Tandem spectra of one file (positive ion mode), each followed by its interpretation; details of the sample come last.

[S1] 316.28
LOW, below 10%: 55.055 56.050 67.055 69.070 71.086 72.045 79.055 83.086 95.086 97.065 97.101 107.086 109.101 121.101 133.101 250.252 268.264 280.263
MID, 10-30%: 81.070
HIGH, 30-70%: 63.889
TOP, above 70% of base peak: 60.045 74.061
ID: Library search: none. No formula scored well. Fragments with one fitting formula: 109.101 C8H13+, 95.086 C7H11+, 81.070 C6H9+, 74.061 C3H8NO+, 60.045 C2H6NO+. Eluted at 309 s.

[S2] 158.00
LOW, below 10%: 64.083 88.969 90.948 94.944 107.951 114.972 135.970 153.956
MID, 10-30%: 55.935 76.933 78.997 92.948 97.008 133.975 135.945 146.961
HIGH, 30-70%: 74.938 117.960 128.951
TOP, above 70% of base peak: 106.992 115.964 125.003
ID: Reads as inorganic or metal-containing ion. This scan alone may not settle the call. Eluted at 321 s.

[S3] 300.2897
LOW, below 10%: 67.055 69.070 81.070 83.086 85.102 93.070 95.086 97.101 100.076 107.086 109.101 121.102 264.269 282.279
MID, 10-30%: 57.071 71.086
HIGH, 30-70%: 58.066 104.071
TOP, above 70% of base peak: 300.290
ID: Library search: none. No formula scored well. Fragments with one fitting formula: 104.071 C4H10NO2+, 95.086 C7H11+, 85.102 C6H13+, 71.086 C5H11+, 69.070 C5H9+. Eluted at 319 s.

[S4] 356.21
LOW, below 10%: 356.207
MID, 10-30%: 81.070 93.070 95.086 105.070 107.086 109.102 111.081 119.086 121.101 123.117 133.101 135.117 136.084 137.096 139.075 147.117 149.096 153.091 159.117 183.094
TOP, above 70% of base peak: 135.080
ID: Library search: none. No formula scored well. Fragments with one fitting formula: 159.117 C12H15+, 149.096 C10H13O+, 147.117 C11H15+, 137.096 C9H13O+, 135.080 C9H11O+, 123.117 C9H15+, 119.086 C9H11+, 111.081 C7H11O+, 109.102 C8H13+, 107.086 C8H11+, 105.070 C8H9+, 95.086 C7H11+, 93.070 C7H9+, 81.070 C6H9+. Eluted at 311 s.

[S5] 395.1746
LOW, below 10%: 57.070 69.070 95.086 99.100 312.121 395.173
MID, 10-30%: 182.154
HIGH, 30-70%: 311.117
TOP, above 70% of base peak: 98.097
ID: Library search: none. No formula scored well. Fragments with one fitting formula: 98.097 C6H12N+. Eluted at 313 s.

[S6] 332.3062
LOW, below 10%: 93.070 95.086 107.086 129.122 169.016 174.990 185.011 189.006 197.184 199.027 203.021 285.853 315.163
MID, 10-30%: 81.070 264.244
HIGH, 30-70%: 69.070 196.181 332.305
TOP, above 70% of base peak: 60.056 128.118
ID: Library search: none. No formula scored well. Fragments with one fitting formula: 128.118 C6H14N3+, 95.086 C7H11+, 81.070 C6H9+, 69.070 C5H9+. Eluted at 318 s.

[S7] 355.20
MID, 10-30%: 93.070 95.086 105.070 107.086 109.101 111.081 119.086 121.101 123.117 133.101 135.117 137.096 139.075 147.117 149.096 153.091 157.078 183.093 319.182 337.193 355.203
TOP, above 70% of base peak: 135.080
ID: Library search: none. No formula scored well. Fragments with one fitting formula: 149.096 C10H13O+, 147.117 C11H15+, 137.096 C9H13O+, 135.080 C9H11O+, 123.117 C9H15+, 119.086 C9H11+, 111.081 C7H11O+, 109.101 C8H13+, 107.086 C8H11+, 105.070 C8H9+, 95.086 C7H11+, 93.070 C7H9+. Eluted at 310 s.

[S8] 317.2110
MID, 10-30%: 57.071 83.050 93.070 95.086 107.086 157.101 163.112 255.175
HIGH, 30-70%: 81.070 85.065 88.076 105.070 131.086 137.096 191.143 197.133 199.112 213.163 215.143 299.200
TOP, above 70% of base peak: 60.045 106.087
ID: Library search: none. No formula scored well. Fragments with one fitting formula: 163.112 C11H15O+, 157.101 C12H13+, 137.096 C9H13O+, 131.086 C10H11+, 107.086 C8H11+, 106.087 C4H12NO2+, 105.070 C8H9+, 95.086 C7H11+, 93.070 C7H9+, 88.076 C4H10NO+, 85.065 C5H9O+, 83.050 C5H7O+, 81.070 C6H9+. Eluted at 314 s.

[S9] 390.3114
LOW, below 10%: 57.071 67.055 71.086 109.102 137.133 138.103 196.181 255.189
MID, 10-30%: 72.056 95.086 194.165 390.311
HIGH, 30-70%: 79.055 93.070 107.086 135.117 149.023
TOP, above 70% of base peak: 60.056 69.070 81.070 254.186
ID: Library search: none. No formula scored well. Fragments with one fitting formula: 137.133 C10H17+, 107.086 C8H11+, 95.086 C7H11+, 93.070 C7H9+, 81.070 C6H9+, 79.055 C6H7+, 71.086 C5H11+, 69.070 C5H9+. Eluted at 310 s.

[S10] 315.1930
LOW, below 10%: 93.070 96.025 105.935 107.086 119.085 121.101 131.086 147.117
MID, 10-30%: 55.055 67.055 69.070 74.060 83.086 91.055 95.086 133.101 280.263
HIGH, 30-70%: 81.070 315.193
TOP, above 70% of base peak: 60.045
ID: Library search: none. No formula scored well. Fragments with one fitting formula: 147.117 C11H15+, 119.085 C9H11+, 107.086 C8H11+, 95.086 C7H11+, 93.070 C7H9+, 91.055 C7H7+, 83.086 C6H11+, 81.070 C6H9+, 74.060 C3H8NO+, 69.070 C5H9+, 60.045 C2H6NO+, 55.055 C4H7+. Eluted at 307 s.

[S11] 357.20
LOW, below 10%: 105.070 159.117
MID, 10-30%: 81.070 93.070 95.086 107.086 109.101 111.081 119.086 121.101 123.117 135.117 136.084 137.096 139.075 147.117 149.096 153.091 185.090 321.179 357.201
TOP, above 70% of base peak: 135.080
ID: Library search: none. No formula scored well. Fragments with one fitting formula: 159.117 C12H15+, 149.096 C10H13O+, 147.117 C11H15+, 137.096 C9H13O+, 135.080 C9H11O+, 123.117 C9H15+, 119.086 C9H11+, 111.081 C7H11O+, 109.101 C8H13+, 107.086 C8H11+, 105.070 C8H9+, 95.086 C7H11+, 93.070 C7H9+, 81.070 C6H9+. Eluted at 311 s.

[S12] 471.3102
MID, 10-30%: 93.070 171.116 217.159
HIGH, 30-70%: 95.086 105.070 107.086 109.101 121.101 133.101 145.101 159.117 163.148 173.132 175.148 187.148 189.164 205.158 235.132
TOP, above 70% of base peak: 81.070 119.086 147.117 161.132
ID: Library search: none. No formula scored well. Fragments with one fitting formula: 173.132 C13H17+, 163.148 C12H19+, 159.117 C12H15+, 147.117 C11H15+, 119.086 C9H11+, 109.101 C8H13+, 107.086 C8H11+, 105.070 C8H9+, 95.086 C7H11+, 93.070 C7H9+, 81.070 C6H9+. Eluted at 309 s.

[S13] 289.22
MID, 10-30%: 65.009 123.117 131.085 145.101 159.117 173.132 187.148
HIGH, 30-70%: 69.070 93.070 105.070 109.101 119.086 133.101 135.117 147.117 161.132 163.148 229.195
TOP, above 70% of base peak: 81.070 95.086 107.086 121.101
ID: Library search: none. No formula scored well. Fragments with one fitting formula: 81.070 C6H9+, 69.070 C5H9+. Eluted at 318 s.

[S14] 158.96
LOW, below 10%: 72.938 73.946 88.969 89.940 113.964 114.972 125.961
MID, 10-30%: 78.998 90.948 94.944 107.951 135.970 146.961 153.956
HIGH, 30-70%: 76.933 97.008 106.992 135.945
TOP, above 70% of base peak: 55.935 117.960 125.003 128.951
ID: Reads as calcium adduct ion (CaC4H2NO2Na+). Eluted at 313 s.

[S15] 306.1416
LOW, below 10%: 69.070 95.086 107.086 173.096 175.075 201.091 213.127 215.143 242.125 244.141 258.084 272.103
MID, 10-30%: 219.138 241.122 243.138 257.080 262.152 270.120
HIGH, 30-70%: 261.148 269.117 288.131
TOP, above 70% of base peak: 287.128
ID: Ion formula C17H21O5+; adduct and structure open. What was isolated is the M+1 isotope of that ion. Eluted at 310 s.

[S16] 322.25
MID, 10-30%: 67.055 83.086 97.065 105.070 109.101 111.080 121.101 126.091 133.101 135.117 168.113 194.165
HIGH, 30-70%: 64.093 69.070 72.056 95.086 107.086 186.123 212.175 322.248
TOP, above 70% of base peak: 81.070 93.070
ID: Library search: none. No formula scored well. Fragments with one fitting formula: 126.091 C7H12NO+, 111.080 C7H11O+, 109.101 C8H13+, 107.086 C8H11+, 105.070 C8H9+, 97.065 C6H9O+, 95.086 C7H11+, 93.070 C7H9+, 83.086 C6H11+, 81.070 C6H9+, 72.056 C2H6N3+, 69.070 C5H9+, 67.055 C5H7+. Eluted at 307 s.

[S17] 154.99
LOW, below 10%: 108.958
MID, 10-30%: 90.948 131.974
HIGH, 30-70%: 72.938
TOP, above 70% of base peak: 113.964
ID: Reads as inorganic or metal-containing ion. Eluted at 311 s.

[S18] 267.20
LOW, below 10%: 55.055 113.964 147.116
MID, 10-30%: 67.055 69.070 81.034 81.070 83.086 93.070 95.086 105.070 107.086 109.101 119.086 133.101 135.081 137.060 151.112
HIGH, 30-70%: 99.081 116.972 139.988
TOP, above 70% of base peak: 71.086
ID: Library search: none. No formula scored well. Fragments with one fitting formula: 67.055 C5H7+, 55.055 C4H7+. Eluted at 312 s.

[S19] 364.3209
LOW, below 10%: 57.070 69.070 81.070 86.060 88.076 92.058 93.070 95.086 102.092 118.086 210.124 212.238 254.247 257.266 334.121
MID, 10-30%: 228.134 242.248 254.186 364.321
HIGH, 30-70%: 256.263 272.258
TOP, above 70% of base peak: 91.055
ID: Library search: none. No formula scored well. Fragments with one fitting formula: 118.086 C5H12NO2+, 91.055 C7H7+, 88.076 C4H10NO+, 81.070 C6H9+, 69.070 C5H9+. Possible markers: 91.055 (benzyl or tropylium). Eluted at 303 s.

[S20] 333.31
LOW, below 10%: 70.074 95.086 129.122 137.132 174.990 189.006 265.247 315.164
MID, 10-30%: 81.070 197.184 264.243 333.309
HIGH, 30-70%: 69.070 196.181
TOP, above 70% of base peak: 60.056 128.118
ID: Likely formula C21H37N3 ([M+H]+, ion C21H38N3+). What was isolated is the M+1 isotope of that ion. Eluted at 317 s.

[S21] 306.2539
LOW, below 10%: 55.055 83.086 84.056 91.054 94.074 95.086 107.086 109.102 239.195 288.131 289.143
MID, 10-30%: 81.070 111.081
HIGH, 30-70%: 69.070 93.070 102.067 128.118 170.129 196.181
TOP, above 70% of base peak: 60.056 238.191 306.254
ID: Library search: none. No formula scored well. Fragments with one fitting formula: 170.129 C8H16N3O+, 128.118 C6H14N3+, 111.081 C7H11O+, 102.067 C3H8N3O+, 95.086 C7H11+, 93.070 C7H9+, 81.070 C6H9+, 69.070 C5H9+. Eluted at 314 s.

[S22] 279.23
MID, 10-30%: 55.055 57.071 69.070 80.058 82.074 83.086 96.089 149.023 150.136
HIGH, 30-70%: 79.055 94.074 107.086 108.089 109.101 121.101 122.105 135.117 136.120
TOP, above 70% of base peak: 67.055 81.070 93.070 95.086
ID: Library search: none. No formula scored well. Fragments with one fitting formula: 109.101 C8H13+, 83.086 C6H11+, 79.055 C6H7+, 69.070 C5H9+, 67.055 C5H7+. Eluted at 319 s.

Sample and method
Source: Euphorbiaceae
Acquired on: Q-Exactive Plus
Preparation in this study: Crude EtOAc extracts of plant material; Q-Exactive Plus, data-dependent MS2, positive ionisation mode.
Setting: New Caledonia
Extract: ethyl acetate
Material: plant crude extract
Method: Q-Exactive Plus, ddMS2, positive mode
Title: New Caledonian Euphorbiaceae part1
Repository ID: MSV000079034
